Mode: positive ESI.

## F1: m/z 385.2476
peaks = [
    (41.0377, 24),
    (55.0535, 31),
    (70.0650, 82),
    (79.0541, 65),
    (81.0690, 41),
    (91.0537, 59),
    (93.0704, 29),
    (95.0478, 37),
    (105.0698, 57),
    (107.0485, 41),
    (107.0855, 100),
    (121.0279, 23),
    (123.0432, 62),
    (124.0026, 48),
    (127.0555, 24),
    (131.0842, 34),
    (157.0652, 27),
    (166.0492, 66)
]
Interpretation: Best ion formula, uncertain: C23H33N2O3+. This scan alone may not settle the call. (p = 0.72). Observed at 578 s.
Assigned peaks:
- 166.0492: C8H8NO3+
- 157.0652: C11H9O+
- 131.0842: C10H11+
- 123.0432: C7H7O2+
- 121.0279: C7H5O2+
- 107.0855: C8H11+
- 107.0485: C7H7O+
- 105.0698: C8H9+
- 93.0704: C7H9+
- 91.0537: C7H7+
- 81.0690: C6H9+
- 79.0541: C6H7+
- 70.0650: C4H8N+
- 55.0535: C4H7+
- 41.0377: C3H5+

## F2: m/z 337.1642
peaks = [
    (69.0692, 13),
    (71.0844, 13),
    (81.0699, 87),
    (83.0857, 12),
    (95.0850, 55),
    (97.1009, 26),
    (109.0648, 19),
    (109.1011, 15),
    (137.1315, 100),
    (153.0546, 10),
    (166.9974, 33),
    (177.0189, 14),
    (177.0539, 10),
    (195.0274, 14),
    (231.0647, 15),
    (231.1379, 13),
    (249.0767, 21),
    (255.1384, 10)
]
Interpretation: C18H25O6+; most likely C18H24O6 as [M+H]+. No structure assigned. (p = 0.71). Observed at 582 s.
Assigned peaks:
- 231.1379: C15H19O2+
- 195.0274: C9H7O5+
- 177.0539: C10H9O3+
- 153.0546: C8H9O3+
- 137.1315: C10H17+
- 109.1011: C8H13+
- 109.0648: C7H9O+
- 97.1009: C7H13+
- 95.0850: C7H11+
- 83.0857: C6H11+
- 81.0699: C6H9+
- 71.0844: C5H11+
- 69.0692: C5H9+

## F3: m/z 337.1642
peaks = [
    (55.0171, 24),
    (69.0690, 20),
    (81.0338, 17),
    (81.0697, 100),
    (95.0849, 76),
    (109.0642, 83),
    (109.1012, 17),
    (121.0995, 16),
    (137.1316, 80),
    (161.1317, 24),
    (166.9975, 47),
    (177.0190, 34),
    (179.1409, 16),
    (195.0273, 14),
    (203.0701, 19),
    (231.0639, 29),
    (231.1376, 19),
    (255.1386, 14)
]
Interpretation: C18H25O6+; most likely C18H24O6 as [M+H]+. No structure assigned. (p = 0.70). Observed at 581 s.
Assigned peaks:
- 231.1376: C15H19O2+
- 203.0701: C12H11O3+
- 195.0273: C9H7O5+
- 161.1317: C12H17+
- 137.1316: C10H17+
- 109.1012: C8H13+
- 109.0642: C7H9O+
- 95.0849: C7H11+
- 81.0697: C6H9+
- 81.0338: C5H5O+
- 69.0690: C5H9+
- 55.0171: C3H3O+

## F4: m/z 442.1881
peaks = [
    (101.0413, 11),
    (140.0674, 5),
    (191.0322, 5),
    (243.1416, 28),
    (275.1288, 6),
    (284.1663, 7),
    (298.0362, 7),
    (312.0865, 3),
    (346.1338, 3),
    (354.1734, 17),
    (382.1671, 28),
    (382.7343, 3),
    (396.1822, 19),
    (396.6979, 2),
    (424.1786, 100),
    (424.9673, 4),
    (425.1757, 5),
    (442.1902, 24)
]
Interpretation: Precursor loses H2O to 424.1786, CH2O2 to 396.1822, C2H4O2 to 382.1671. Formula candidates: C21H32NO7S+ (score 0.56, explains 67%). Top candidate: [M+H]+ of C21H31NO7S. If C21H32NO7S+: assigned ions: 424.1786 C21H30NO6S+, 396.1822 C20H30NO5S+, 382.1671 C19H28NO5S+, 354.1734 C18H28NO4S+, 298.0362 C12H12NO6S+, 284.1663 C15H26NO2S+, 243.1416 C13H23O2S+, 101.0413 C5H9S+. Observed at 579 s.

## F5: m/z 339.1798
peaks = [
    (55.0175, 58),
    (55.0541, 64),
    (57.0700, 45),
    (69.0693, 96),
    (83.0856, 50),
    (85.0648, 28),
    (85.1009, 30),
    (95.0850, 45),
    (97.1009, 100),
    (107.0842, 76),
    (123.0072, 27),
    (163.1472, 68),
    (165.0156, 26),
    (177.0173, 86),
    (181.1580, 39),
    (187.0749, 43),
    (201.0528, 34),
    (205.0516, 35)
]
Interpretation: C18H27O6+; most likely C18H26O6 as [M+H]+. No structure assigned. (p = 0.75). Observed at 581 s.
Assigned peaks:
- 181.1580: C12H21O+
- 177.0173: C9H5O4+
- 163.1472: C12H19+
- 97.1009: C7H13+
- 95.0850: C7H11+
- 85.1009: C6H13+
- 85.0648: C5H9O+
- 83.0856: C6H11+
- 69.0693: C5H9+
- 57.0700: C4H9+
- 55.0541: C4H7+
- 55.0175: C3H3O+
Chance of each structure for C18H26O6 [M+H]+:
- CCCCCCCCCCCC(=O)C1=C(O)C(=CC(=O)O)OC1=O (in silico): 12%
- not listed: 88%

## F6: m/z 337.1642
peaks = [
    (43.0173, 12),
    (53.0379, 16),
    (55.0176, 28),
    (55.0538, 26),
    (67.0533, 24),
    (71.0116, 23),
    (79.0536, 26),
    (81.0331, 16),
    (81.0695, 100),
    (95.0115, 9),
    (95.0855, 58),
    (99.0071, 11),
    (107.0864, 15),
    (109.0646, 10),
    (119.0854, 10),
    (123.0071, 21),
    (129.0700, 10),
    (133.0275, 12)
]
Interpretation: Best ion formula, uncertain: C18H25O6+. (p = 0.70). Observed at 582 s.
Assigned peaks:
- 133.0275: C8H5O2+
- 129.0700: C10H9+
- 119.0854: C9H11+
- 109.0646: C7H9O+
- 99.0071: C4H3O3+
- 95.0855: C7H11+
- 95.0115: C5H3O2+
- 81.0695: C6H9+
- 81.0331: C5H5O+
- 79.0536: C6H7+
- 71.0116: C3H3O2+
- 67.0533: C5H7+
- 55.0538: C4H7+
- 55.0176: C3H3O+
- 53.0379: C4H5+
- 43.0173: C2H3O+

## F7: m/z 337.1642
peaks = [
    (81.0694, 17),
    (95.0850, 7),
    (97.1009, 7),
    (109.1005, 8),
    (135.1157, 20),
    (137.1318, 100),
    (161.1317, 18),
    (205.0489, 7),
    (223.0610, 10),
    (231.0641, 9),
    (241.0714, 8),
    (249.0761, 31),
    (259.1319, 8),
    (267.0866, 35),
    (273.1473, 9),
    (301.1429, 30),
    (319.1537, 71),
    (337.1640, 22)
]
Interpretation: C18H25O6+; most likely C18H24O6 as [M+H]+. No structure assigned. (p = 0.81). Observed at 582 s.
Assigned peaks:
- 337.1640: C18H25O6+ (precursor)
- 319.1537: C18H23O5+ (H2O lost)
- 301.1429: C18H21O4+ (2 H2O lost)
- 273.1473: C17H21O3+ (CH2O2 + H2O lost)
- 267.0866: C13H15O6+ (C5H10 lost)
- 259.1319: C16H19O3+ (C2H6O3 lost)
- 249.0761: C13H13O5+ (C5H12O lost)
- 205.0489: C11H9O4+
- 161.1317: C12H17+
- 137.1318: C10H17+
- 135.1157: C10H15+
- 109.1005: C8H13+
- 97.1009: C7H13+
- 95.0850: C7H11+
- 81.0694: C6H9+

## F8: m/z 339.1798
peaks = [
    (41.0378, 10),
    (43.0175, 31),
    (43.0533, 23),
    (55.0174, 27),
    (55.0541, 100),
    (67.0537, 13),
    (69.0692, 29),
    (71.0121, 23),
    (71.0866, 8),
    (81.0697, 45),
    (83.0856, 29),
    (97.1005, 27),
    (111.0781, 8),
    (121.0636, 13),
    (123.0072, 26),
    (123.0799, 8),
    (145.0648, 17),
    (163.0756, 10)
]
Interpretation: C18H27O6+; most likely C18H26O6 as [M+H]+. No structure assigned. (p = 0.90). Observed at 581 s.
Assigned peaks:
- 163.0756: C10H11O2+
- 145.0648: C10H9O+
- 123.0799: C8H11O+
- 121.0636: C8H9O+
- 97.1005: C7H13+
- 83.0856: C6H11+
- 81.0697: C6H9+
- 71.0121: C3H3O2+
- 69.0692: C5H9+
- 67.0537: C5H7+
- 55.0541: C4H7+
- 55.0174: C3H3O+
- 43.0533: C3H7+
- 43.0175: C2H3O+
- 41.0378: C3H5+

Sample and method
Sample origin: Aspergillus section Flavi
MS platform: Agilent Quadrupole Time-of-Flight LC/MS
Run details: medium: Czapek yeast agar (CYA); extract: isopropanol:ethyl acetate (1:3) with 1% formic acid; material: agar culture plugs; time: 7 days
Study: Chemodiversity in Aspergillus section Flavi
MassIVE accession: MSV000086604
